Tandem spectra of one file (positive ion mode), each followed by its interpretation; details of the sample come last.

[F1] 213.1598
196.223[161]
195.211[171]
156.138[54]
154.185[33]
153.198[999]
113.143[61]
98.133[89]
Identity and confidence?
Tentative composition C11H21N2O2+. This scan alone may not settle the call. Much of the strong signal is not assigned to this ion. RT = 33.4 min

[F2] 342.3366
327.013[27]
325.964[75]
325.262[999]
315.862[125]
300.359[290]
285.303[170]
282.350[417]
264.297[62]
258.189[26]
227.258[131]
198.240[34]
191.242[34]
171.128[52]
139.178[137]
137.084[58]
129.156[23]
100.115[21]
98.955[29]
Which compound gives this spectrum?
Composition C21H44NO2+; not identified further. This scan alone may not settle the call. Much of the strong signal is not assigned to this ion. RT = 33.5 min

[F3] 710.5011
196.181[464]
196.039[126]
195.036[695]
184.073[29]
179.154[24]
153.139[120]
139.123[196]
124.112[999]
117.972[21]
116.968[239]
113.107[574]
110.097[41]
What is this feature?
Low-mass fragments fit 153.139 C9H17N2+, 139.123 C8H15N2+, 124.112 C8H14N+, 113.107 C6H13N2+. RT = 33.3 min

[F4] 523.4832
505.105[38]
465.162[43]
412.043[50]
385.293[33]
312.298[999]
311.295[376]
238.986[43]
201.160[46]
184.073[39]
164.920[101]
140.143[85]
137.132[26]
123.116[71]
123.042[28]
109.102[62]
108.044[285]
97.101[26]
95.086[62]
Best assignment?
Low-mass fragments fit 140.143 C9H18N+, 109.102 C8H13+, 95.086 C7H11+. RT = 32.6 min

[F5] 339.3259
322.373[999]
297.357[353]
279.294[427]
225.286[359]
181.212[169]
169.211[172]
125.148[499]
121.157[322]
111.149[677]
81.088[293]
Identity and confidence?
Tentative composition C22H43O2+. Much of the strong signal is not assigned to this ion. RT = 33.7 min

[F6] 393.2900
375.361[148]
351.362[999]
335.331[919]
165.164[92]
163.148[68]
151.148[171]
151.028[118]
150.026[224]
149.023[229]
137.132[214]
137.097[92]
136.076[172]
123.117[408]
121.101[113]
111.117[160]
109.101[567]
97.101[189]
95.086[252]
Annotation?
Low-mass fragments fit 165.164 C12H21+, 163.148 C12H19+, 151.148 C11H19+, 137.132 C10H17+, 123.117 C9H15+, 121.101 C9H13+, 111.117 C8H15+, 109.101 C8H13+, 97.101 C7H13+, 95.086 C7H11+. RT = 33.9 min

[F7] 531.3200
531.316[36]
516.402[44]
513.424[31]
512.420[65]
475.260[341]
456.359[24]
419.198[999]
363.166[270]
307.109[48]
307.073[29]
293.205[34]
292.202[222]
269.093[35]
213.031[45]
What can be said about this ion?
Tentative composition C31H48O5P+. (p = 0.62). RT = 34.1 min.
Peaks: m/z 213.031 C9H10O4P+; m/z 307.109 C16H20O4P+; m/z 419.198 C23H32O5P+; m/z 475.260 C27H40O5P+ loss of C4H8

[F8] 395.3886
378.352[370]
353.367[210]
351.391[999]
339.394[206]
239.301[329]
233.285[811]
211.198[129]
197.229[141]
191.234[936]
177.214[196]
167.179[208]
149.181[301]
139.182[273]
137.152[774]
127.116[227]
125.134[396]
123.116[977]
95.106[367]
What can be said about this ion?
Composition C26H51O2+; not identified further. This scan alone may not settle the call. Much of the strong signal is not assigned to this ion. RT = 32.9 min

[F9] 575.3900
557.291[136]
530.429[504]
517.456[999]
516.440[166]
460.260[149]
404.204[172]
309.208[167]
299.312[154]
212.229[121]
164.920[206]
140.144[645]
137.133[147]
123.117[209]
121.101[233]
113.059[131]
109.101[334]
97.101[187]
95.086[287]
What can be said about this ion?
Low-mass fragments fit 140.144 C9H18N+, 137.133 C10H17+, 123.117 C9H15+, 121.101 C9H13+, 109.101 C8H13+, 97.101 C7H13+, 95.086 C7H11+. RT = 33.4 min

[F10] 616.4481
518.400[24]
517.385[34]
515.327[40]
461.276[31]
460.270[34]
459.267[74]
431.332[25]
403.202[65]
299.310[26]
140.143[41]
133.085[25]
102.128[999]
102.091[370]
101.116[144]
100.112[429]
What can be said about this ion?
Low-mass fragments fit 102.128 C6H16N+, 100.112 C6H14N+. RT = 33.3 min

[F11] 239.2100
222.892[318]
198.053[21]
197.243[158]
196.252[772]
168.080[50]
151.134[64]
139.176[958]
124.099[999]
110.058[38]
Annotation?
Composition C14H27N2O+; not identified further. This scan alone may not settle the call. Much of the strong signal is not assigned to this ion. RT = 34.0 min

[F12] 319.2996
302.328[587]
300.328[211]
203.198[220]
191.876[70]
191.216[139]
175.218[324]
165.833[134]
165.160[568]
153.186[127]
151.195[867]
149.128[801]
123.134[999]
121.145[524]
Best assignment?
Composition C22H39O+; not identified further. This scan alone may not settle the call. Much of the strong signal is not assigned to this ion. RT = 33.5 min

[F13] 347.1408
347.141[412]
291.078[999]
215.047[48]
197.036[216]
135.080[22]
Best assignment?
Losses from the precursor: C4H8 to 291.078. Formula candidates: C19H24O4P+ (100% of fragment height); C20H24ClO3+ (100% of fragment height). RT = 33.4 min

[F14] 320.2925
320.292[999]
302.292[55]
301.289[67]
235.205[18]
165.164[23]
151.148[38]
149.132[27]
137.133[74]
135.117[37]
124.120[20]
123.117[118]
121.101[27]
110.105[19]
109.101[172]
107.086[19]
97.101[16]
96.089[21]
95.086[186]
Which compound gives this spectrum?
Low-mass fragments fit 165.164 C12H21+, 151.148 C11H19+, 149.132 C11H17+, 137.133 C10H17+, 135.117 C10H15+, 123.117 C9H15+, 121.101 C9H13+, 109.101 C8H13+, 107.086 C8H11+, 97.101 C7H13+, 95.086 C7H11+. Formula candidates: C21H38NO+ (77% of fragment height). RT = 33.4 min

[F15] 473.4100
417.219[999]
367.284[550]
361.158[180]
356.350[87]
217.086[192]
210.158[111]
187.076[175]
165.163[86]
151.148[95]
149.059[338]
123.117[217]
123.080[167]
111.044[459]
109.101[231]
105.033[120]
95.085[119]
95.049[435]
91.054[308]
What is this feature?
Low-mass fragments fit 151.148 C11H19+, 123.117 C9H15+, 109.101 C8H13+, 95.085 C7H11+, 91.054 C7H7+. Often a marker: 91.054 (benzyl or tropylium); isomers are possible. RT = 33.8 min

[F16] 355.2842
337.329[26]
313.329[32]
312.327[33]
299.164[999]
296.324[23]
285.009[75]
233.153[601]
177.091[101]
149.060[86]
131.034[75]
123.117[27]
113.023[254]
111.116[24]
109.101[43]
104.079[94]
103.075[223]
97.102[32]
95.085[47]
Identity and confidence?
Tentative composition C21H39O4+. This scan alone may not settle the call. RT = 32.8 min

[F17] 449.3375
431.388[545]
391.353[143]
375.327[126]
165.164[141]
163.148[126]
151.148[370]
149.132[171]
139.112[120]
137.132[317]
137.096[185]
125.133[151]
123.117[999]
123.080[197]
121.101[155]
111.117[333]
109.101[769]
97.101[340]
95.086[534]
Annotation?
Low-mass fragments fit 165.164 C12H21+, 163.148 C12H19+, 151.148 C11H19+, 149.132 C11H17+, 137.132 C10H17+, 125.133 C9H17+, 123.117 C9H15+, 121.101 C9H13+, 111.117 C8H15+, 109.101 C8H13+, 97.101 C7H13+, 95.086 C7H11+. RT = 33.7 min

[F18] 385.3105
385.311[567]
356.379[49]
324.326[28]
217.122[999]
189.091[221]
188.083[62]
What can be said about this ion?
Formula candidates: C26H41O2+ (70% of fragment height). RT = 33.6 min

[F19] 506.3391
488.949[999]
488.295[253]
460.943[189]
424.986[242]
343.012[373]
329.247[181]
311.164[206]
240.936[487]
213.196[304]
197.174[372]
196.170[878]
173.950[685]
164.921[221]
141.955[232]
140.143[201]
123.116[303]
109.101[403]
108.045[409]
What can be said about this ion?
Low-mass fragments fit 140.143 C9H18N+, 109.101 C8H13+. RT = 33.1 min

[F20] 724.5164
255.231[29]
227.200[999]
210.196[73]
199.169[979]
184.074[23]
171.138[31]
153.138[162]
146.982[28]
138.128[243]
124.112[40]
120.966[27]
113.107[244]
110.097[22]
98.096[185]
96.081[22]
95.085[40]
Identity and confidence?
Low-mass fragments fit 153.138 C9H17N2+, 138.128 C9H16N+, 113.107 C6H13N2+, 98.096 C6H12N+. RT = 33.2 min

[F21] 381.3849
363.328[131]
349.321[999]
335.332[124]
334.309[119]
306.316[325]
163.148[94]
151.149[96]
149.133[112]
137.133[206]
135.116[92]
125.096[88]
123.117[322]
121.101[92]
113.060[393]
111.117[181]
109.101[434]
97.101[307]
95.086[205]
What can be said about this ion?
Low-mass fragments fit 163.148 C12H19+, 151.149 C11H19+, 149.133 C11H17+, 137.133 C10H17+, 135.116 C10H15+, 123.117 C9H15+, 121.101 C9H13+, 111.117 C8H15+, 109.101 C8H13+, 97.101 C7H13+, 95.086 C7H11+. RT = 33.6 min

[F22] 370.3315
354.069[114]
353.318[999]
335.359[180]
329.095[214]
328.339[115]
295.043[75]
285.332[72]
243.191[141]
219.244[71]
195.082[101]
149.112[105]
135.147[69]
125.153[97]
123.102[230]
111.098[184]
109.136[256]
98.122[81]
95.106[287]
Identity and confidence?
Composition C22H44NO3+; not identified further. This scan alone may not settle the call. Much of the strong signal is not assigned to this ion. RT = 33.7 min

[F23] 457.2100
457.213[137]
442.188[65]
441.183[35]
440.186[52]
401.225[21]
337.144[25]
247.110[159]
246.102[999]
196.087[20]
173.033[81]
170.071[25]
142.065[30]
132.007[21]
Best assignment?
Tentatively Sudan Black B, CC1(C)Nc2cccc3c(N=Nc4ccc(N=Nc5ccccc5)c5ccccc45)ccc(c23)N1 (C29H24N6, [M+H]+). (p = 0.68). RT = 32.7 min.
Candidates for C29H24N6 [M+H]+, with the chance of each: Sudan Black B, CC1(C)Nc2cccc3c(N=Nc4ccc(N=Nc5ccccc5)c5ccccc45)ccc(c23)N1 0.68; CC1(C)Nc2cccc3ccc(N=Nc4ccc(N=Nc5ccccc5)c5ccccc45)c(c23)N1 0.08; not listed 0.24
Peaks: m/z 246.102 C16H12N3+; m/z 440.186 C29H22N5+ loss of NH3; m/z 457.213 C29H25N6+ precursor

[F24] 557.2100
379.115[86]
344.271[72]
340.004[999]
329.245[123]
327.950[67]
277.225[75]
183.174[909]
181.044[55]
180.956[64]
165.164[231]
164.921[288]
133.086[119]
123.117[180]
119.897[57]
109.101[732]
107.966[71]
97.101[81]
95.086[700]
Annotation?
Low-mass fragments fit 165.164 C12H21+, 123.117 C9H15+, 109.101 C8H13+, 97.101 C7H13+, 95.086 C7H11+. RT = 33.2 min

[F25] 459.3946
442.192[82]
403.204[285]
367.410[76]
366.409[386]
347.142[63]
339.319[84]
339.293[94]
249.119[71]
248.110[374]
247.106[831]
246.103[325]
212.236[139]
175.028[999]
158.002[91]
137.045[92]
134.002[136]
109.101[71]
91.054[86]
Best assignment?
Low-mass fragments fit 109.101 C8H13+, 91.054 C7H7+. RT = 32.7 min

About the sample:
Sample origin: Homo sapiens
Acquired on: LTQ Orbitrap Velos
Preparation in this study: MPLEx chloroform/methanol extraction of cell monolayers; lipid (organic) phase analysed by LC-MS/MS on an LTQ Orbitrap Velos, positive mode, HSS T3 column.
Sample metadata: method: lipidomics LC-MS/MS positive mode, HSS T3 column, LTQ Orbitrap Velos; time: 0 h; material: primary human airway epithelial cells; treatment: icMERS-CoV infection
Data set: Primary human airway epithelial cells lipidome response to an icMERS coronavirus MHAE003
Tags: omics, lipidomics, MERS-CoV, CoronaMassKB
